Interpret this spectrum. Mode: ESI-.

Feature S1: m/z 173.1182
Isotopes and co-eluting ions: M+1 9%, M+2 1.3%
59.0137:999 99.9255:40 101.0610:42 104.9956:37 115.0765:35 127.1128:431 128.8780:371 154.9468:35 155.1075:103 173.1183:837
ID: The ion is C9H17O3-. A better scan would help confirm this. Retention 1.2 min. CE 57.
Assigned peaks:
  173.1183 = C9H17O3- (precursor)
  155.1075 = C9H15O2-
  127.1128 = C8H15O-
  101.0610 = C5H9O2-
  59.0137 = C2H3O2-

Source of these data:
Organism: Homo sapiens
MS platform: Thermo Q Exactive HF hybrid Orbitrap
Study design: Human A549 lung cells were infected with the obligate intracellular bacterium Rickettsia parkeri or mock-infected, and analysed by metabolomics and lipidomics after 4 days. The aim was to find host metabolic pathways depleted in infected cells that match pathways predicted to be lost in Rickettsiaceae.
Strain: A549
Material: A549 cells
Treatment: mock infection (DMEM only)
Time: 4 days
Sample: genotype: Human
Data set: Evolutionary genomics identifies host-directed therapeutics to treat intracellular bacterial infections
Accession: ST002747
